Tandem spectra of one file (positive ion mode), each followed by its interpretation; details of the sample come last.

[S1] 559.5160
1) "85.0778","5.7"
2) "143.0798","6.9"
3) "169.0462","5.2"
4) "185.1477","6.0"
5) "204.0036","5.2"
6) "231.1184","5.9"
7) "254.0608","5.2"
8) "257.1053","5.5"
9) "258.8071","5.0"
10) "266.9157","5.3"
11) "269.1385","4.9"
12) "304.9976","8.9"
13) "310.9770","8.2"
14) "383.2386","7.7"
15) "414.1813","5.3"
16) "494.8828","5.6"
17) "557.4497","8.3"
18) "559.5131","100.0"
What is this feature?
Ion formula probably C34H68N2NaO2+. This ion alone may not settle the call. RT = 632 s

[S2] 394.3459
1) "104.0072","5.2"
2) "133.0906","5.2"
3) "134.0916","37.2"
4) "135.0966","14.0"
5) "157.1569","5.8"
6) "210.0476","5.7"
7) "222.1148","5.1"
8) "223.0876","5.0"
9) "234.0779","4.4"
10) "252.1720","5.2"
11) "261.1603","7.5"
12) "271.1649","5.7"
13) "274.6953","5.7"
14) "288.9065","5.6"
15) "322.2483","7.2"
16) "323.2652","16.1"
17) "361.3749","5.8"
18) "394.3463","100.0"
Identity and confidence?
Ion formula probably C28H44N+. RT = 634 s

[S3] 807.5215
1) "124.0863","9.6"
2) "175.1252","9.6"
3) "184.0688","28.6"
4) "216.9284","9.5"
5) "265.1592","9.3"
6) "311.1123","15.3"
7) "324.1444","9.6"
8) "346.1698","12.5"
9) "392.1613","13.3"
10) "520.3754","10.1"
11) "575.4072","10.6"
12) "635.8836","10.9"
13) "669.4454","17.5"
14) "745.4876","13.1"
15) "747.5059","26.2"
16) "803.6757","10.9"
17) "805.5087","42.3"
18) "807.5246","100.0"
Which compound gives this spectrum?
Ion formula probably C44H81KO8P+. This ion alone may not settle the call. RT = 635 s

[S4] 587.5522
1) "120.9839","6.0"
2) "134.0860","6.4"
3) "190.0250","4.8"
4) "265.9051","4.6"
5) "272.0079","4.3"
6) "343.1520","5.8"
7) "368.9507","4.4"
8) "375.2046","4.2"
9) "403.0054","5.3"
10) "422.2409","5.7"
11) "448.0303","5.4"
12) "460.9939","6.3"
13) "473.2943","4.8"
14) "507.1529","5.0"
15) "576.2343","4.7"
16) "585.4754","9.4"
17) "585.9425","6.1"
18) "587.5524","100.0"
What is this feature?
Ion formula probably C36H72N2NaO2+. This ion alone may not settle the call. RT = 642 s

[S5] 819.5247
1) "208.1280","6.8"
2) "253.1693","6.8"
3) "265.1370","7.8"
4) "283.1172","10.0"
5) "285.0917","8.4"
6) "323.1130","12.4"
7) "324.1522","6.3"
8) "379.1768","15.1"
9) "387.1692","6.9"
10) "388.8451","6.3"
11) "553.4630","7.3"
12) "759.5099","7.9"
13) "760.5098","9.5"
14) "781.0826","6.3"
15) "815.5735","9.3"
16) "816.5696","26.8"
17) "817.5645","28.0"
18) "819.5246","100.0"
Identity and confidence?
Ion formula probably C44H76NaO12+. A better scan would help confirm this. RT = 644 s

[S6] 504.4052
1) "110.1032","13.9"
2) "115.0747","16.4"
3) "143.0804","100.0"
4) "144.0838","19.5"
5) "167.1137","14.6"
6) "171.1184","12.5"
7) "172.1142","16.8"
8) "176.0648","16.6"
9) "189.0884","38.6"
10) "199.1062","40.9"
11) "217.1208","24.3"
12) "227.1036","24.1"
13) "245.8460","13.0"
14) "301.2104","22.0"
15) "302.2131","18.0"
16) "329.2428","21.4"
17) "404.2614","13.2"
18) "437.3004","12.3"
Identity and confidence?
Peaks explained: 302.2131 C19H28NO2+, 217.1208 C14H17O2+, 115.0747 C6H11O2+. Ion formula probably C31H54NO4+. Much of the strong signal is not assigned to this ion. RT = 646 s

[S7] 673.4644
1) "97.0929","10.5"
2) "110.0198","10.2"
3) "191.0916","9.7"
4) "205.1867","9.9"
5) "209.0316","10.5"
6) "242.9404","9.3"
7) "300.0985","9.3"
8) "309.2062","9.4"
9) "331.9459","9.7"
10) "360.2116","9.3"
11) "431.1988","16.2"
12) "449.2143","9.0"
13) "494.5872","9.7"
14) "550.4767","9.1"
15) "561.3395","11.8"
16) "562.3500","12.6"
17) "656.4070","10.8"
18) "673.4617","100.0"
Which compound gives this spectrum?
Ion formula probably C40H65O8+. A better scan would help confirm this. RT = 649 s

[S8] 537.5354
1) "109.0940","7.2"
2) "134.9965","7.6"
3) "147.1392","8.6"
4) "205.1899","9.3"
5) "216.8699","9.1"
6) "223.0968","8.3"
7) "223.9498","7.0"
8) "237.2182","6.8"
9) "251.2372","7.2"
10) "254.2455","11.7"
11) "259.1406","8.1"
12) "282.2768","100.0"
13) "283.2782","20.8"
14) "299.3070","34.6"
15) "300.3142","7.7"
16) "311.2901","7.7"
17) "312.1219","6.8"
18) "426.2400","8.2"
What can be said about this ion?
Ion formula probably C34H69N2O2+. A better scan would help confirm this. RT = 651 s.
Ranked candidates for C34H68N2O2 [M+H]+: N-[2-(hexadecanoylamino)ethyl]hexadecanamide, CCCCCCCCCCCCCCCC(=O)NCCNC(=O)CCCCCCCCCCCCCCC, p=0.16; 2-hexyl-N-[2-(2-hexyldecanoylamino)ethyl]decanamide, CCCCCCCCC(CCCCCC)C(=O)NCCNC(=O)C(CCCCCC)CCCCCCCC, p=0.03; not listed, p=0.81

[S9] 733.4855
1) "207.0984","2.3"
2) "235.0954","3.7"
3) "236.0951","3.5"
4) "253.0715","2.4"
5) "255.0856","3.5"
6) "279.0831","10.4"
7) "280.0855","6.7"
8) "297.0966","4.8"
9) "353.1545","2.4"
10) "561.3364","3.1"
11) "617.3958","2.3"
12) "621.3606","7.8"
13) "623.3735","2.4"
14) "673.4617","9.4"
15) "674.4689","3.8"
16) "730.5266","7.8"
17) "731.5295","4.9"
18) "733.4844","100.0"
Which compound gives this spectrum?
Neutral losses: C2H4O2 to 673.4617. No confident formula. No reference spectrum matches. RT = 652 s

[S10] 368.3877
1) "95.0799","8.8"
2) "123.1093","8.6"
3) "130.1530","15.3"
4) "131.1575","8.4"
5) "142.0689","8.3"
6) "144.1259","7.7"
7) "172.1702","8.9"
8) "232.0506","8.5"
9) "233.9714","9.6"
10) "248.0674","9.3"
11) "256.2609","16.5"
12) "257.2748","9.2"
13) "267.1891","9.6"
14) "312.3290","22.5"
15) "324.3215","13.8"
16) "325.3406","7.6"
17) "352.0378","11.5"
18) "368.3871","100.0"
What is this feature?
Ion formula probably C24H50NO+. A better scan would help confirm this. RT = 662 s

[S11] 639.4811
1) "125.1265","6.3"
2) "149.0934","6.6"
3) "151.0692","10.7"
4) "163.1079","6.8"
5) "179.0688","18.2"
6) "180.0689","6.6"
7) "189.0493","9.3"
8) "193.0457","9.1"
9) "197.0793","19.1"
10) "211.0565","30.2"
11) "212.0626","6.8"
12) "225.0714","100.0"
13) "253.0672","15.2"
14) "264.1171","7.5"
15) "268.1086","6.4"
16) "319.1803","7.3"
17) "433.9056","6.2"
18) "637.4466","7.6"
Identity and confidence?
Ion formula probably C37H67O8+. This ion alone may not settle the call. RT = 680 s

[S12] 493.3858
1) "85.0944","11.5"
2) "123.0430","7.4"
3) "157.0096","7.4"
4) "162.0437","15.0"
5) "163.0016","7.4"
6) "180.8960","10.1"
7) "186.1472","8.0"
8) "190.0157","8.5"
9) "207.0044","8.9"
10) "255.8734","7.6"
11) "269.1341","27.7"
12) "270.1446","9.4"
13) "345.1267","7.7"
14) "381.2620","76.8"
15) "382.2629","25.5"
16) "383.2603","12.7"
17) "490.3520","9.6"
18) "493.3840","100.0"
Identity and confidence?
Ion formula probably C28H54NaO5+. A better scan would help confirm this. RT = 682 s

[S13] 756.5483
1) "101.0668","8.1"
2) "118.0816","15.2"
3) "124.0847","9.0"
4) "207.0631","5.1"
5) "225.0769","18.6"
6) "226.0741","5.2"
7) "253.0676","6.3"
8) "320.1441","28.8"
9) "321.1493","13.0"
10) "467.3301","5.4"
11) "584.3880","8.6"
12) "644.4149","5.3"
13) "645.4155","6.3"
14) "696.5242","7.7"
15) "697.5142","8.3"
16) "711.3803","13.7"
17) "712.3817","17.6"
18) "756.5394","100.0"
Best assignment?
Neutral losses: C2H4O2 to 696.5242. No confident formula. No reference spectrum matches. RT = 684 s

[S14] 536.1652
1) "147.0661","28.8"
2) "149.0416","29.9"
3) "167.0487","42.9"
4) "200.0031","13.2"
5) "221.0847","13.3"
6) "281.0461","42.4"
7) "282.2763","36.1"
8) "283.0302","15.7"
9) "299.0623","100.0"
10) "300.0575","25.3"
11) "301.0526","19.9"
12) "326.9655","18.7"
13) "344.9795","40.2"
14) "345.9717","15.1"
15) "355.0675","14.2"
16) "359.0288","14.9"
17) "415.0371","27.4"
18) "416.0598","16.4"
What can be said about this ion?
Likely siloxane background ion. A better scan would help confirm this. RT = 689 s

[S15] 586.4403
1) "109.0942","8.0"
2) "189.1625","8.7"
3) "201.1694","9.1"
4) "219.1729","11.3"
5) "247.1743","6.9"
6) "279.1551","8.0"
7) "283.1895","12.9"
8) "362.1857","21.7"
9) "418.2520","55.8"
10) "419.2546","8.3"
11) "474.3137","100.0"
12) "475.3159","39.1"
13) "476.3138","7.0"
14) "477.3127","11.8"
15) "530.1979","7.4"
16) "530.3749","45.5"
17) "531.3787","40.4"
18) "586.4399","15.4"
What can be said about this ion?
Neutral losses: C4H8 to 530.3749. Ion formula probably C38H56N3O2+. A better scan would help confirm this. RT = 705 s

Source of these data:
Acquired on: maXis
Run type: blank
Title: 3D WinCF Tubes
